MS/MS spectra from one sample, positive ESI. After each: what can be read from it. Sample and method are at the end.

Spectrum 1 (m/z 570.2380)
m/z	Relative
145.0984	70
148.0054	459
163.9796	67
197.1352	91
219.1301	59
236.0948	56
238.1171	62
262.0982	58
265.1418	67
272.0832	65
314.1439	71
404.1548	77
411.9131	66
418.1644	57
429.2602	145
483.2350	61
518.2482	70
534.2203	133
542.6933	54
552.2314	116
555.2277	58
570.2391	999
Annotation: Precursor loses H2O to 552.2314, 2 H2O to 534.2203. Formula: undetermined. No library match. RT 235 s.

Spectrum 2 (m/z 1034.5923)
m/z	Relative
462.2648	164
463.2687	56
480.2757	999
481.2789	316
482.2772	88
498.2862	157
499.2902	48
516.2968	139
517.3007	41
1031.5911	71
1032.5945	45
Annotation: Best ion formula, uncertain: C46H92N5O16S2+. Another ion of the same compound would help confirm this. RT 251 s.

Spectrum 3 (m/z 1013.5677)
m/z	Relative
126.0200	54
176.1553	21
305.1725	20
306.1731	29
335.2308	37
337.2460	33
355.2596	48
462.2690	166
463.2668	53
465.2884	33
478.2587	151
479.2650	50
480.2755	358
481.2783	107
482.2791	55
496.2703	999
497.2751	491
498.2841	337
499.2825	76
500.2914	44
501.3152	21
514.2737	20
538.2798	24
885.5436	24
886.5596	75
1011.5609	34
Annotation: Best ion formula, uncertain: C52H89N2O13S2+. Another ion of the same compound would help confirm this. RT 265 s.
Peaks: 355.2596 C19H35N2O4+

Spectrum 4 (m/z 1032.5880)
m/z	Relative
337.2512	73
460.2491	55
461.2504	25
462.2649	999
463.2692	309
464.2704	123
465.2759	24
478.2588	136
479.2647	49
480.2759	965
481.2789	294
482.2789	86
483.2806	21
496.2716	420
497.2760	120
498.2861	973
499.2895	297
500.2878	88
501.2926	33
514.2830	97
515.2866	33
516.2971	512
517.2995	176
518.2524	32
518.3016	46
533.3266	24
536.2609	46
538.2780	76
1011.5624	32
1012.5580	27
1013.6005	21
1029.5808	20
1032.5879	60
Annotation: The ion is C52H91N2O14S2+. The selected precursor is its M+1 isotope peak. RT 269 s.

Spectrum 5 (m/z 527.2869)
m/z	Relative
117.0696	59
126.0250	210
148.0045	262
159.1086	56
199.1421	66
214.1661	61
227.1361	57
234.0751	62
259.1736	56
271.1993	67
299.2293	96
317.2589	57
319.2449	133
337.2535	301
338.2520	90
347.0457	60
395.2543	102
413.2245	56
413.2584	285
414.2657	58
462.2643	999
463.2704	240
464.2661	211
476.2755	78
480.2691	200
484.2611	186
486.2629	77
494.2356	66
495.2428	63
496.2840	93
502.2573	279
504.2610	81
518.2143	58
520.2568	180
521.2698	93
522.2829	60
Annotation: Fragments with one fitting formula: 117.0696 C9H9+. Formula: undetermined. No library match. RT 291 s.

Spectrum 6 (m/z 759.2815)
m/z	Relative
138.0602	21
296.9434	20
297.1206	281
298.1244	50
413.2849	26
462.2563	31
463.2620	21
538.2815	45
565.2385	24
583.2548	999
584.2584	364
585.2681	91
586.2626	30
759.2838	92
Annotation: Likely formula C39H42N4O12 ([M+H]+, ion C39H43N4O12+). Likely class: Tetrapyrroles and derivatives. This scan alone may not settle the call. RT 297 s.
Peaks: 583.2548 C33H35N4O6+ | 759.2838 precursor

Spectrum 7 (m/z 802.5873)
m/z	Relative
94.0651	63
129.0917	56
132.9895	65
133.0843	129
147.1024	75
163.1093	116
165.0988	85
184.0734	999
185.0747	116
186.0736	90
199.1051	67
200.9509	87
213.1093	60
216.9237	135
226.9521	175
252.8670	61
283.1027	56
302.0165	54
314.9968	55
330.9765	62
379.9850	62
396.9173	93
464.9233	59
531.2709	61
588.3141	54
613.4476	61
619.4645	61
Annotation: Probably PC 36:2;O, C44H84NO9P, as [M+H]+. RT 605 s.
Peaks: 94.0651 C6H8N+ | 129.0917 C7H13O2+ | 184.0734 C5H15NO4P+

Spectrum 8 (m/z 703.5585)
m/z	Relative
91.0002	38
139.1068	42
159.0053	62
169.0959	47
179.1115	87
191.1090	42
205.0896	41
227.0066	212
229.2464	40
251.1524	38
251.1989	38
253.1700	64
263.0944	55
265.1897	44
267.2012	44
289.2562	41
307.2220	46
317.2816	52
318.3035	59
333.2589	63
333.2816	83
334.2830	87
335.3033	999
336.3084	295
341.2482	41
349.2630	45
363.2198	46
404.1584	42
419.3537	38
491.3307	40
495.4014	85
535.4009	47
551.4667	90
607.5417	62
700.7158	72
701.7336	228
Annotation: Best ion formula, uncertain: C45H76NaO4+. This scan alone may not settle the call. Some main peaks are unassigned, so the spectrum may be mixed. RT 733 s.

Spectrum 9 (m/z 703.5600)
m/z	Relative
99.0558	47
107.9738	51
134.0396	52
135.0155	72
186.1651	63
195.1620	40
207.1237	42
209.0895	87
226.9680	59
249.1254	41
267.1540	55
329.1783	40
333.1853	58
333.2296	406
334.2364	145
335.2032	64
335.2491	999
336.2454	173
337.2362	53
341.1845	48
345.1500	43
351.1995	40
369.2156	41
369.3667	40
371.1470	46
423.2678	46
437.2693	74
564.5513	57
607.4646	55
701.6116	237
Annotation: Best ion formula, uncertain: C45H76NaO4+. This scan alone may not settle the call. Some main peaks are unassigned, so the spectrum may be mixed. RT 766 s.

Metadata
Organism or sample type: Mus musculus
MS platform: maXis 4G
Run details: extract: methanol-water (7:3); material: gallbladder; treatment: vehicle
Data set: Bile acids gavage experiment
Repository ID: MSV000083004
